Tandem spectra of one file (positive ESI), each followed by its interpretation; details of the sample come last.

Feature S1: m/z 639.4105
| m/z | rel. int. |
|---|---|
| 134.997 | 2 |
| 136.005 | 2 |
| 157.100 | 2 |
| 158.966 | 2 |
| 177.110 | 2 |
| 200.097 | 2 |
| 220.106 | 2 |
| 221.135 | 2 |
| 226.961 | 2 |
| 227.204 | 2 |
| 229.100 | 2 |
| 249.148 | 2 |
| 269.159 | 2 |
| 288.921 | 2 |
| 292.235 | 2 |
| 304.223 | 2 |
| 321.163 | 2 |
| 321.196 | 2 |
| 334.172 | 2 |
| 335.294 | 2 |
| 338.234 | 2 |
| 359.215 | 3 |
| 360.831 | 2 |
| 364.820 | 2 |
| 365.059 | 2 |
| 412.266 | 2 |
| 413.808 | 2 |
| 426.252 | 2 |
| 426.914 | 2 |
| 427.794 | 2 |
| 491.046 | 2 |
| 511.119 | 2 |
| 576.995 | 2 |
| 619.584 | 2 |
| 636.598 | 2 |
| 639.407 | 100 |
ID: Best ion formula, uncertain: C33H60NaO10+. This ion alone may not settle the call. It comes off at 378 s.

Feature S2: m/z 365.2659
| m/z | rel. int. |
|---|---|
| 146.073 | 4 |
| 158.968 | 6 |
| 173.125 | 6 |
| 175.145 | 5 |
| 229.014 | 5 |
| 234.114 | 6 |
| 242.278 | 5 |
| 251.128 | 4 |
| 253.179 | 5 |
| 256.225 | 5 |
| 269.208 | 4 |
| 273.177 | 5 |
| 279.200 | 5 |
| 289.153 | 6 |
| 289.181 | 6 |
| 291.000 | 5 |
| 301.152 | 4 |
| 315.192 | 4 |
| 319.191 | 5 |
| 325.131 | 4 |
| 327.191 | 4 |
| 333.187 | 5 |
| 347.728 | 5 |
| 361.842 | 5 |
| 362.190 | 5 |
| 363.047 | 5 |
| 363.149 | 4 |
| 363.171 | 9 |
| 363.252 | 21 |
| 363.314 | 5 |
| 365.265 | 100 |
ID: The ion is C20H38NaO4+. This ion alone may not settle the call. It comes off at 357 s.

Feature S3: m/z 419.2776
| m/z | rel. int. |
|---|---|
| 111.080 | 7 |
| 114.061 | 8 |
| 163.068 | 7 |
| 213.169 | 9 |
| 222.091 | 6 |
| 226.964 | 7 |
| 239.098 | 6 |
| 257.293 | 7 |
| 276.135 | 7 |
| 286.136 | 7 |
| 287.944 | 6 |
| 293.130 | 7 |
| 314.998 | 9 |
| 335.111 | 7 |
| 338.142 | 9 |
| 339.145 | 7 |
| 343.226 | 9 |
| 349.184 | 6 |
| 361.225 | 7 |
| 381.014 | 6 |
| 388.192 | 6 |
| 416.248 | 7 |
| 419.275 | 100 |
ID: The ion is C23H40NaO5+. This ion alone may not settle the call. It comes off at 386 s.

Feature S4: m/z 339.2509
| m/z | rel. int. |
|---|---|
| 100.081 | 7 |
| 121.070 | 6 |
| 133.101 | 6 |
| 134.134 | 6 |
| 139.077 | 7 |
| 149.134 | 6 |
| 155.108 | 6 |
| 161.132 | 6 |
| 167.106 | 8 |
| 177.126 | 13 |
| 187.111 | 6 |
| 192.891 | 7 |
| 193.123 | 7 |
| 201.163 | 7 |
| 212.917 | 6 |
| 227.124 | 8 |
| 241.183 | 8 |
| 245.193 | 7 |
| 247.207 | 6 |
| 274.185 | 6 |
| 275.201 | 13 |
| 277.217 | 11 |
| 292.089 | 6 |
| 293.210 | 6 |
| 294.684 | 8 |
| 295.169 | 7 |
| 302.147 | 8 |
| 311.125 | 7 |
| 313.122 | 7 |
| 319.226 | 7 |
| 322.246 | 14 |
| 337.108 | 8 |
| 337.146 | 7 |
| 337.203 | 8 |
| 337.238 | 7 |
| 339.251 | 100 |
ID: Best ion formula, uncertain: C20H35O4+. A better scan would help confirm this. It comes off at 335 s.

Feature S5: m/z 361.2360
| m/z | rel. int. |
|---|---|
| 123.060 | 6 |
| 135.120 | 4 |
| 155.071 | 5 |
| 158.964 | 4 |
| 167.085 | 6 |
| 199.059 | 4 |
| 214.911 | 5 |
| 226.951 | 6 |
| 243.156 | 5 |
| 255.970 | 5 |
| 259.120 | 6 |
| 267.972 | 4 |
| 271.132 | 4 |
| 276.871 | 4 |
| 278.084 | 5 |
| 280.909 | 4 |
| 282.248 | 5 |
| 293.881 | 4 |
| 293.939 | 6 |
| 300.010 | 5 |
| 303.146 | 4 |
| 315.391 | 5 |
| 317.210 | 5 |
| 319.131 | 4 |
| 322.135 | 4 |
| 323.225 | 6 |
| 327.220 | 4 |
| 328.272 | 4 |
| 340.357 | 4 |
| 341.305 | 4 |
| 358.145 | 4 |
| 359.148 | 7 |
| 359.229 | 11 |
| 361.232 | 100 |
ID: Best ion formula, uncertain: C22H33O4+. A better scan would help confirm this. It comes off at 332 s.

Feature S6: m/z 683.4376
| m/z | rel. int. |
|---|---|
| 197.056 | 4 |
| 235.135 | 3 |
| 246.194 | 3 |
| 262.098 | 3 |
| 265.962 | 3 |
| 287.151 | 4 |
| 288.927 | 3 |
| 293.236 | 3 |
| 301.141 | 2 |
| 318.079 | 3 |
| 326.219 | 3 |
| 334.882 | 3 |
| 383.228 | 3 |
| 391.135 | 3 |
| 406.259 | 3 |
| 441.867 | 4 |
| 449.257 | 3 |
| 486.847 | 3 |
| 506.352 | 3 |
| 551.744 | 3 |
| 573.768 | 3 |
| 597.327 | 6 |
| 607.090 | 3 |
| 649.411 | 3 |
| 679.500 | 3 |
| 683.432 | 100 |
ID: Best ion formula, uncertain: C35H64NaO11+. This ion alone may not settle the call. It comes off at 374 s.

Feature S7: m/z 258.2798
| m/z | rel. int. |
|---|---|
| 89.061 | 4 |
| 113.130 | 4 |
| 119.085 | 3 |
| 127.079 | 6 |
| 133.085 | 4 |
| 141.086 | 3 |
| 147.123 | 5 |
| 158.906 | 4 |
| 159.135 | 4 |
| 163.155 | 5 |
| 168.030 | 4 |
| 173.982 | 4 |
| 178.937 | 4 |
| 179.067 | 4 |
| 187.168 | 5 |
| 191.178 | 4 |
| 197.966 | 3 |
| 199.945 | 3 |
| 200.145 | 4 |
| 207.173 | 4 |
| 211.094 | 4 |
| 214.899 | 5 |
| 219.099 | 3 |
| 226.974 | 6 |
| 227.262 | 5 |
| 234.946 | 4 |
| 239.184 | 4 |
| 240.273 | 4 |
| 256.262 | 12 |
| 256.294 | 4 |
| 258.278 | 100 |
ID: Best ion formula, uncertain: C16H36NO+. A better scan would help confirm this. It comes off at 331 s.

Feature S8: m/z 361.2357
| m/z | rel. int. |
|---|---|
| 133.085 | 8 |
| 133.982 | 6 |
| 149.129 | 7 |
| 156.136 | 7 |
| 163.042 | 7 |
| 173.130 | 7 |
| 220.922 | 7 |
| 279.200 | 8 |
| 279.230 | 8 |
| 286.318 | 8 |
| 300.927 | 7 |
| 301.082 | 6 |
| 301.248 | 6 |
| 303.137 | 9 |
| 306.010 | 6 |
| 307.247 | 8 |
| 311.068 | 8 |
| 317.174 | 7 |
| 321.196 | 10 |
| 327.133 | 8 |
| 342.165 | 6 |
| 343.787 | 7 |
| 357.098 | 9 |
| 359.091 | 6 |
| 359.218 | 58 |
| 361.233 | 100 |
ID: Best ion formula, uncertain: C22H33O4+. A better scan would help confirm this. It comes off at 360 s.

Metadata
Organism or sample type: Cyanobacteria
Instrument: maXis
Preparation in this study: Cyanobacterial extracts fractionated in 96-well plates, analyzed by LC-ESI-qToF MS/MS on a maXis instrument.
Method: LC-ESI-qToF MS/MS, maXis
Title: Cyanobacteria
